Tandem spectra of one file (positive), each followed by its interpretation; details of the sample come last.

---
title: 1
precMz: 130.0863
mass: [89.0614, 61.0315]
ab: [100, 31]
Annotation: Ion formula probably C6H12NO2+. This scan alone may not settle the call. Much of the strong signal is not assigned to this ion. RT 13.9 min.

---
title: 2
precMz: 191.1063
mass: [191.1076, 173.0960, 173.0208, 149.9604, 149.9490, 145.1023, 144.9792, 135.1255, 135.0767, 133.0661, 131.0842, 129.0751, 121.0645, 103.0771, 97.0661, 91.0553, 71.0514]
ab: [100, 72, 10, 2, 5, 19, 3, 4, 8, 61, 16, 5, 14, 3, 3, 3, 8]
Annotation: Likely formula C12H14O2 ([M+H]+, ion C12H15O2+). (p = 0.73). RT 14.0 min.
Peak assignments: 91.0553: C7H7+ | 97.0661: C6H9O+ (loss of C6H6O) | 121.0645: C8H9O+ (loss of C4H6O) | 133.0661: C9H9O+ (loss of C3H6O) | 145.1023: C11H13+ (loss of CH2O2) | 173.0960: C12H13O+ (loss of H2O) | 191.1076: precursor

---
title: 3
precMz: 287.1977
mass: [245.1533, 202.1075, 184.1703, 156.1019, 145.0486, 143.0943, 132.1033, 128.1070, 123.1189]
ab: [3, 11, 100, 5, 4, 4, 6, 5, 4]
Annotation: Candidate ion formulas, none certain: C14H27N2O4+, score 0.84. Top candidate: [M+H]+ of C14H26N2O4. Under C14H27N2O4+: fragments: 202.1075 C9H16NO4+, 184.1703 C11H22NO+, 156.1019 C8H14NO2+, 132.1033 C6H14NO2+, 128.1070 C7H14NO+. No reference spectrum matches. RT 14.1 min.

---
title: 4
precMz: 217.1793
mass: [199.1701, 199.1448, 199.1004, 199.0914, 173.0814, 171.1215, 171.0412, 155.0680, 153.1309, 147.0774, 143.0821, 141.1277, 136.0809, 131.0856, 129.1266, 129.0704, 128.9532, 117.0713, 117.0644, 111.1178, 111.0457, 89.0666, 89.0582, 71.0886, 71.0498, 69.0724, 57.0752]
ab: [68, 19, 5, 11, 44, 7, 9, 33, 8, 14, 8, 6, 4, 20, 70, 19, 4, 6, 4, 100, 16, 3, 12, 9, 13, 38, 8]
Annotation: Likely formula C12H24O3 ([M+H]+, ion C12H25O3+). RT 14.1 min.

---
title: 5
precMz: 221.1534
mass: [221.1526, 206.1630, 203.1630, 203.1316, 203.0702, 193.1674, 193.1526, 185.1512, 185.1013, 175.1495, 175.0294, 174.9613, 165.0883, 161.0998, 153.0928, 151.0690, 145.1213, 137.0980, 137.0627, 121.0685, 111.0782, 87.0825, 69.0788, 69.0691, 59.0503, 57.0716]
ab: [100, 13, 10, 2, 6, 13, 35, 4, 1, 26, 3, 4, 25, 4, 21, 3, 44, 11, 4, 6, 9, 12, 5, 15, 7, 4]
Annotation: Likely formula C14H20O2 ([M+H]+, ion C14H21O2+). RT 14.1 min.

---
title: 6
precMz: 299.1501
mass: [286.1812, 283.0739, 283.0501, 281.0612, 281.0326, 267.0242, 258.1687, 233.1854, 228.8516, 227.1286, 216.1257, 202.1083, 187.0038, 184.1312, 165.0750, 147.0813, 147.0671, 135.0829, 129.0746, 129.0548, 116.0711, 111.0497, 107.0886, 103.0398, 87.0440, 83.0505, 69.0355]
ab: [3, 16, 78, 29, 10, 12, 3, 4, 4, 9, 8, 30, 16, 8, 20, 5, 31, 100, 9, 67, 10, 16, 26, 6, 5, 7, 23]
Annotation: By mass alone: 116.0711 C5H10NO2+, 103.0398 C4H7O3+, 87.0440 C4H7O2+, 83.0505 C5H7O+. No formula scored well. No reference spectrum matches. RT 14.1 min.

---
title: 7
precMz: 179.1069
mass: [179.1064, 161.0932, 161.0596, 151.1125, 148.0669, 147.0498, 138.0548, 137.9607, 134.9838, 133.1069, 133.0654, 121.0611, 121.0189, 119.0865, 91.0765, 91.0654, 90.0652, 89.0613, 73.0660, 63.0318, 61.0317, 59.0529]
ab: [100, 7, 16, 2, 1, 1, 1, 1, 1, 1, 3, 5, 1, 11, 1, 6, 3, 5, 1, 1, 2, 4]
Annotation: Likely formula C11H14O2 ([M+H]+, ion C11H15O2+). RT 14.1 min.

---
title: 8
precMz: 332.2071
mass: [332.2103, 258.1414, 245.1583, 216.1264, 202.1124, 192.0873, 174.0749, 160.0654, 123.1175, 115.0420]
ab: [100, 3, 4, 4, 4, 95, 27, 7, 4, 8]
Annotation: Candidate ion formulas, none certain: C16H30NO6+, score 0.15. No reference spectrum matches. RT 14.2 min.

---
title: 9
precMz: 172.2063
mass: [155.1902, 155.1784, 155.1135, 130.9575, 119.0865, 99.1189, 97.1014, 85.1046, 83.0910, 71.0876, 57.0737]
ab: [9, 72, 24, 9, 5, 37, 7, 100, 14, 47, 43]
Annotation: No formula scored well. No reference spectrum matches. RT 14.3 min.

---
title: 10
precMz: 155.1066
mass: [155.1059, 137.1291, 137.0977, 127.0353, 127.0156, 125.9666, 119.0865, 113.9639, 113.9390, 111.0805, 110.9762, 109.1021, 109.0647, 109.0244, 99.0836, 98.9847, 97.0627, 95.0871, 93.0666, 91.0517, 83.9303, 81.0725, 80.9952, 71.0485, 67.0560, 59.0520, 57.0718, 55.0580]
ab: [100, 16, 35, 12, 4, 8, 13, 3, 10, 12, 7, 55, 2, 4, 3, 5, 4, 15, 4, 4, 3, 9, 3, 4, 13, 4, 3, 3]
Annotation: Likely formula C9H14O2 ([M+H]+, ion C9H15O2+). (p = 0.81). RT 14.4 min.
Peak assignments: 71.0485: C4H7O+ (loss of C5H8O) | 95.0871: C7H11+ (loss of C2H4O2) | 109.0647: C7H9O+ (loss of C2H6O) | 109.1021: C8H13+ (loss of CH2O2) | 111.0805: C7H11O+ (loss of C2H4O) | 119.0865: C9H11+ (loss of 2 H2O) | 137.0977: C9H13O+ (loss of H2O) | 155.1059: precursor

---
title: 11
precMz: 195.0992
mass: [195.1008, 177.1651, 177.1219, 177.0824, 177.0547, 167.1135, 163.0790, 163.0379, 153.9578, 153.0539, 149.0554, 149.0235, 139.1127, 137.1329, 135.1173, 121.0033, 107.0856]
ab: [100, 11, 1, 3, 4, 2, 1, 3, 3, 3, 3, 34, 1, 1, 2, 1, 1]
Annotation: Composition C9H16NaO3+; not identified further. Another ion of the same compound would help confirm this. RT 14.6 min.

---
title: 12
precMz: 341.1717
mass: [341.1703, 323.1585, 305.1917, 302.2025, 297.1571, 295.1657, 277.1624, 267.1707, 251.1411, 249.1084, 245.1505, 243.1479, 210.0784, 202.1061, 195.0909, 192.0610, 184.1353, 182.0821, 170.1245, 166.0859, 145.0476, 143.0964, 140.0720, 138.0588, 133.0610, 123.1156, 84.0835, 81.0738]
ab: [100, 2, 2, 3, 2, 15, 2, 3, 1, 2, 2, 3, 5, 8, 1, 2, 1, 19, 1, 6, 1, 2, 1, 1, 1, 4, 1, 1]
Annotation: Composition C16H25N2O6+; not identified further. Likely class: Carboxylic acids and derivatives. This scan alone may not settle the call. (p = 0.93). RT 14.6 min.
Peak assignments: 133.0610: C4H9N2O3+ | 140.0720: C7H10NO2+ | 166.0859: C9H12NO2+ | 182.0821: C9H12NO3+ | 184.1353: C10H18NO2+ | 210.0784: C10H12NO4+ | 245.1505: C11H21N2O4+ (loss of C5H4O2) | 249.1084: C9H17N2O6+ (loss of C7H8) | 251.1411: C13H19N2O3+ (loss of C3H6O3) | 267.1707: C14H23N2O3+ (loss of C2H2O3) | 295.1657: C15H23N2O4+ (loss of CH2O2) | 297.1571: C15H23NO5+• | 341.1703: precursor

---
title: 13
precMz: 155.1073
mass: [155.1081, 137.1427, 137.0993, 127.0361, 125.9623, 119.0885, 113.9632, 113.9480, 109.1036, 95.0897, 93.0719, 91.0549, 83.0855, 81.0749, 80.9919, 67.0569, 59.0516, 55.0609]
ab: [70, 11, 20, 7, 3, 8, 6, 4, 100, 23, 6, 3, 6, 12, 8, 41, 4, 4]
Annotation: Composition C9H15O2+; not identified further. This scan alone may not settle the call. RT 14.6 min.

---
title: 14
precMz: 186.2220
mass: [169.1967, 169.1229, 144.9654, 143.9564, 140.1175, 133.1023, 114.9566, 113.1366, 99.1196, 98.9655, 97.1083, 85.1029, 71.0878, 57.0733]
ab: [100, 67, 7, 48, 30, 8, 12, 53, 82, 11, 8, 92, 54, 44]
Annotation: Mass differences fit NH3 to 169.1967. By mass alone: 169.1967 C12H25+. No formula scored well. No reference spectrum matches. RT 14.8 min.

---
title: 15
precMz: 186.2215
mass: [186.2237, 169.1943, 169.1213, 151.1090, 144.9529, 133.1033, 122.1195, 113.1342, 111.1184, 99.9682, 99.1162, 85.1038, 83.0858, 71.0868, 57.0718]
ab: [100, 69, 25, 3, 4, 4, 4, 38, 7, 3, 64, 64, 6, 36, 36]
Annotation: Composition C12H28N+; not identified further. This scan alone may not settle the call. RT 14.9 min.

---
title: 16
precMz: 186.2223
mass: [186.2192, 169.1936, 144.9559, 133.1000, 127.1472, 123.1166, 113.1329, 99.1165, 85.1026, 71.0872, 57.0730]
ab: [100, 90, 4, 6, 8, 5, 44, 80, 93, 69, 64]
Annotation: By mass alone: 113.1329 C8H17+, 99.1165 C7H15+, 85.1026 C6H13+. No formula scored well. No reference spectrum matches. RT 14.9 min.

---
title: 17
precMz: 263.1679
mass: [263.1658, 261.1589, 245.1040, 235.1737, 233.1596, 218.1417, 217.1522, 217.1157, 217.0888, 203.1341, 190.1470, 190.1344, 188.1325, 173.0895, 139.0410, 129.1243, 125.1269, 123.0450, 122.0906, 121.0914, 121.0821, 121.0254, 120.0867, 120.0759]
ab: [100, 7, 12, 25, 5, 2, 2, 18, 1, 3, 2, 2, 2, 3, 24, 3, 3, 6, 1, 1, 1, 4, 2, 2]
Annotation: Mass differences fit CO to 235.1737, CH2O to 233.1596. No formula scored well. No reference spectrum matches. RT 14.9 min.

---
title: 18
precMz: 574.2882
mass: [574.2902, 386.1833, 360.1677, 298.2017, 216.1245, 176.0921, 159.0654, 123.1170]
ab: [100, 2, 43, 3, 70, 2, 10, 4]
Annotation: Ion formula probably C27H44NO12+. (p = 0.78). RT 15.0 min.
Peak assignments: 123.1170: C9H15+ | 159.0654: C7H11O4+ | 216.1245: C10H18NO4+ | 298.2017: C16H28NO4+ | 360.1677: C16H26NO8+ | 574.2902: precursor

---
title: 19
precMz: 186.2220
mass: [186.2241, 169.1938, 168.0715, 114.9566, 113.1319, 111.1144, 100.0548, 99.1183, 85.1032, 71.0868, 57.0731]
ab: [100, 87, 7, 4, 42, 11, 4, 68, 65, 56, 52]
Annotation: By mass alone: 113.1319 C8H17+, 99.1183 C7H15+, 71.0868 C5H11+. No formula scored well. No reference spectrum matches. RT 15.0 min.

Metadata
Mass spectrometer: TripleTOF 5600
Study design: Aspergillus sydowii was grown at optimal (1 M) and saturated (5.13 M) NaCl to study the metabolome under hypersaline stress. Culture supernatants were compared with their matching salt media controls without the fungus.
Method: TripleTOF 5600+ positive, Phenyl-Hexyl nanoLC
Run type: medium control
Material: culture medium
Treatment: 5.13 M NaCl
Dataset: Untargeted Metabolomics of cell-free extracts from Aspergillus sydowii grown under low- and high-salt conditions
